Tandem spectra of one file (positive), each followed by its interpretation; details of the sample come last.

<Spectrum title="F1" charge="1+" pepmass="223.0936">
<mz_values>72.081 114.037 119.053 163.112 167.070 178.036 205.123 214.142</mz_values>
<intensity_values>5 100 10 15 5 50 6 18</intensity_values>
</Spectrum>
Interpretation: Likely formula C8H18N2OS2 ([M+H]+, ion C8H19N2OS2+). Observed at 0.5 min. Energy setting: 30.
Annotated peaks: 178.036 C6H12NOS2+ (C2H7N lost); 119.053 C5H11OS+; 114.037 C5H8NS+; 72.081 C4H10N+
Ranked candidates for C8H18N2OS2 [M+H]+: CN(C)C(=S)NCCCC[S+](C)[O-] (in silico) (20%); none of these (80%)

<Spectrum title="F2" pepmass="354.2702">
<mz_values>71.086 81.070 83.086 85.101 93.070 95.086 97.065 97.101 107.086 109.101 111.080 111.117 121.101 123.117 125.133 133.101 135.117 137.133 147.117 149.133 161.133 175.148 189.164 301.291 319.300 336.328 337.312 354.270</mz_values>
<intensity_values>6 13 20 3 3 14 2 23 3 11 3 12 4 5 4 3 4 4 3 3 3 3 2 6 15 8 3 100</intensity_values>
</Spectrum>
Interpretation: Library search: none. Formula: undetermined. Small ions: 149.133 C11H17+, 147.117 C11H15+, 137.133 C10H17+, 135.117 C10H15+, 133.101 C10H13+, 125.133 C9H17+, 123.117 C9H15+, 121.101 C9H13+, 111.117 C8H15+, 111.080 C7H11O+, 109.101 C8H13+, 107.086 C8H11+, 97.101 C7H13+, 97.065 C6H9O+, 95.086 C7H11+, 93.070 C7H9+, 85.101 C6H13+, 83.086 C6H11+, 81.070 C6H9+, 71.086 C5H11+. The spectrum may be mixed. Observed at 2.6 min. Energy setting: 30.

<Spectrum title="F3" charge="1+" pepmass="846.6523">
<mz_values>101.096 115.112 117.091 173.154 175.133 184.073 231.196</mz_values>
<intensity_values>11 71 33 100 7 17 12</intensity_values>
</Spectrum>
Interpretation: Likely formula C43H88O14 ([M+NH4]+, ion C43H92NO14+). Observed at 2.7 min. Energy setting: 30.
Annotated peaks: 231.196 C13H27O3+; 184.073 C9H12O4+•; 175.133 C9H19O3+; 173.154 C10H21O2+; 117.091 C6H13O2+; 115.112 C7H15O+; 101.096 C6H13O+
Ranked candidates for C43H88O14 [M+NH4]+: CCCCOCC(C)OCC(C)OCC(C)OCC(C)OCC(C)OCC(C)OCC(C)OCC(C)OCC(C)OCC(C)OCC(C)OCC(C)OCC(C)O (in silico) (17%); CCCCOC(C)COC(C)COC(C)COC(C)COC(C)COC(C)COC(C)COC(C)COC(C)COC(C)COC(C)COC(C)COC(C)CO (9%); none of these (74%)

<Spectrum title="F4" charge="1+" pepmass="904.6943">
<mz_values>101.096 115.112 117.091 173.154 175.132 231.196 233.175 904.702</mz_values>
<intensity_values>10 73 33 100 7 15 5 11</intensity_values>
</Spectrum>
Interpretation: Ion formula probably C46H98NO15+. Observed at 3.0 min. Energy setting: 30.
Annotated peaks: 904.702 C46H98NO15+ precursor; 233.175 C12H25O4+; 231.196 C13H27O3+; 175.132 C9H19O3+; 173.154 C10H21O2+; 117.091 C6H13O2+; 115.112 C7H15O+; 101.096 C6H13O+
Ranked candidates for C46H94O15 [M+NH4]+: CCCCOCC(C)OCC(C)OCC(C)OCC(C)OCC(C)OCC(C)OCC(C)OCC(C)OCC(C)OCC(C)OCC(C)OCC(C)OCC(C)OCC(C)O (43%); CCCCOC(C)COC(C)COC(C)COC(C)COC(C)COC(C)COC(C)COC(C)COC(C)COC(C)COC(C)COC(C)COC(C)COC(C)CO (9%); none of these (48%)

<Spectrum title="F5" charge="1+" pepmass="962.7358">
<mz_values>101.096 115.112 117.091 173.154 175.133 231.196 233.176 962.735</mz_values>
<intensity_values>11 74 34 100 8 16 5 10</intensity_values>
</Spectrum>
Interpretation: Ion formula probably C49H104NO16+. Observed at 3.1 min. Energy setting: 30.
Annotated peaks: 962.735 C49H104NO16+ precursor; 233.176 C12H25O4+; 231.196 C13H27O3+; 175.133 C9H19O3+; 173.154 C10H21O2+; 117.091 C6H13O2+; 115.112 C7H15O+; 101.096 C6H13O+
Ranked candidates for C49H100O16 [M+NH4]+: CCCCOCC(C)OCC(C)OCC(C)OCC(C)OCC(C)OCC(C)OCC(C)OCC(C)OCC(C)OCC(C)OCC(C)OCC(C)OCC(C)OCC(C)OCC(C)O (in silico) (13%); none of these (87%)

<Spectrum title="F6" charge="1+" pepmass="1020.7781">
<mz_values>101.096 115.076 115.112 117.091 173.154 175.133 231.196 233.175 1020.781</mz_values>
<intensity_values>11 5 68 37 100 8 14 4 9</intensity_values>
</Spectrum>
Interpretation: Ion formula probably C52H110NO17+. Observed at 3.2 min. Energy setting: 30.
Annotated peaks: 1020.781 C52H110NO17+ precursor; 233.175 C12H25O4+; 231.196 C13H27O3+; 175.133 C9H19O3+; 173.154 C10H21O2+; 117.091 C6H13O2+; 115.112 C7H15O+; 115.076 C6H11O2+; 101.096 C6H13O+
Ranked candidates for C52H106O17 [M+NH4]+: CCCCOCC(C)OCC(C)OCC(C)OCC(C)OCC(C)OCC(C)OCC(C)OCC(C)OCC(C)OCC(C)OCC(C)OCC(C)OCC(C)OCC(C)OCC(C)OCC(C)O (48%); none of these (52%)

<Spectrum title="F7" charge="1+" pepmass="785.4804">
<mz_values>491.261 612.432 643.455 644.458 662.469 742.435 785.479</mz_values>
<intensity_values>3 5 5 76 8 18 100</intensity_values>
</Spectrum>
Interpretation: Ion formula probably C39H72NNaO11P+. What was isolated is the M+1 isotope of that ion. Observed at 3.2 min. Energy setting: 30.

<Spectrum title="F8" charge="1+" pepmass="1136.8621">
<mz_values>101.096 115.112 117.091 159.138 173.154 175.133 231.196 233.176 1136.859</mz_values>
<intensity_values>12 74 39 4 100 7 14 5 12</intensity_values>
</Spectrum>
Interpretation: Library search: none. Formula: undetermined. Small ions: 173.154 C10H21O2+, 117.091 C6H13O2+, 115.112 C7H15O+, 101.096 C6H13O+. Observed at 3.3 min. Energy setting: 30.

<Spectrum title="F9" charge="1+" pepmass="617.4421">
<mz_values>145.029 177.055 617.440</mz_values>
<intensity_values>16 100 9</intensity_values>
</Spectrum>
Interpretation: [M+H]+ of C37H60O7; a weak lead is COc1cc(C=CC(=O)OCC2COC(=O)CCCCCCCCCCCCCCCCCCCCCCCO2)ccc1O or something close to it. Observed at 3.6 min. Energy setting: 30.
Annotated peaks: 617.440 C37H61O7+ precursor; 177.055 C10H9O3+; 145.029 C9H5O2+
Ranked candidates: COc1cc(C=CC(=O)OCC2COC(=O)CCCCCCCCCCCCCCCCCCCCCCCO2)ccc1O as [M+H]+ (32%); COc1cc(C=CC(=O)OCCCCCCCCCCCCCCCCCCCCCCCC(=O)OCC(O)CO)ccc1O as [M+H-H2O]+ (9%); none of these (59%)

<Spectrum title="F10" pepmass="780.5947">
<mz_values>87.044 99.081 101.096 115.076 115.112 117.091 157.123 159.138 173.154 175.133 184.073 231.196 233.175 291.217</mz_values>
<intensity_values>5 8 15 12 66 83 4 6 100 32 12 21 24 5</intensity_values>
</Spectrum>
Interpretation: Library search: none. Formula: undetermined. Small ions: 173.154 C10H21O2+, 159.138 C9H19O2+, 117.091 C6H13O2+, 115.112 C7H15O+, 115.076 C6H11O2+, 101.096 C6H13O+, 99.081 C6H11O+, 87.044 C4H7O2+. Observed at 3.8 min. Energy setting: 30.

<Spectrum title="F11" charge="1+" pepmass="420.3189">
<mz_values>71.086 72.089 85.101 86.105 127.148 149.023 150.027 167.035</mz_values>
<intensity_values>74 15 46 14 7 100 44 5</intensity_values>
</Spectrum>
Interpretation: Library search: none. Formula: undetermined. Small ions: 127.148 C9H19+, 85.101 C6H13+, 71.086 C5H11+. Observed at 3.9 min. Energy setting: 30.

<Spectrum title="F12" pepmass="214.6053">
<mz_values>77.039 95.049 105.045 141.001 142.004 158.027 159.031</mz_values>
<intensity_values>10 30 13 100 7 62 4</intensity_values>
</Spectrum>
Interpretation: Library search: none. Formula: undetermined. The spectrum may be mixed. Observed at 3.9 min. Energy setting: 30.

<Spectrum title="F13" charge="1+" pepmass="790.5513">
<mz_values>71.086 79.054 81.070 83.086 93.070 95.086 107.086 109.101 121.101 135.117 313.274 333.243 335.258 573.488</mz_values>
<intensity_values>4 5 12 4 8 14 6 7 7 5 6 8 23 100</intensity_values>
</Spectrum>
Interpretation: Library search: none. Formula: undetermined. Small ions: 121.101 C9H13+, 109.101 C8H13+, 107.086 C8H11+, 95.086 C7H11+, 93.070 C7H9+, 81.070 C6H9+, 79.054 C6H7+. Observed at 4.2 min. Energy setting: 30.

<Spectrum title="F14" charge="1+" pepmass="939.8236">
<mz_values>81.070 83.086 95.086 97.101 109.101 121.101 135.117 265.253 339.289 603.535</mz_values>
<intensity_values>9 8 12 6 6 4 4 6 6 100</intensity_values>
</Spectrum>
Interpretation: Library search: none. Formula: undetermined. Small ions: 109.101 C8H13+, 97.101 C7H13+, 95.086 C7H11+, 83.086 C6H11+, 81.070 C6H9+. Observed at 5.8 min. Energy setting: 30.

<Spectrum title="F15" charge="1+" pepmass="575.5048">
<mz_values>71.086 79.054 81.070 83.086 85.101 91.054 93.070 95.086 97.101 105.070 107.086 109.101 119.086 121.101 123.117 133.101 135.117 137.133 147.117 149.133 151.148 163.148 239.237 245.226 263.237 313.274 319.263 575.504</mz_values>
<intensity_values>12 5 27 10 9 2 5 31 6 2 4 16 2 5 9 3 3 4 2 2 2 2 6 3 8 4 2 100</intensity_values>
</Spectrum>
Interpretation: Likely formula C37H68O5 ([M+H-H2O]+, ion C37H67O4+). Observed at 6.3 min. Energy setting: 30.
Annotated peaks: 575.504 C37H67O4+ precursor; 319.263 C21H35O2+; 313.274 C19H37O3+; 263.237 C18H31O+; 245.226 C18H29+; 239.237 C16H31O+; 163.148 C12H19+; 151.148 C11H19+; 149.133 C11H17+; 147.117 C11H15+; 137.133 C10H17+; 135.117 C10H15+; 133.101 C10H13+; 123.117 C9H15+; 121.101 C9H13+; 119.086 C9H11+; 109.101 C8H13+; 107.086 C8H11+; 105.070 C8H9+; 97.101 C7H13+; 95.086 C7H11+; 93.070 C7H9+; 91.054 C7H7+; 85.101 C6H13+; 83.086 C6H11+; 81.070 C6H9+; 79.054 C6H7+; 71.086 C5H11+

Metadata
Organism or sample type: Arabidopsis thaliana
Acquired on: Thermo Q Exactive HF hybrid Orbitrap
Material: plant tissue
Method: lipidomics, CSH C18, positive mode
Data set: Arabidopsis Nit1 knockout metabolomics
Accession: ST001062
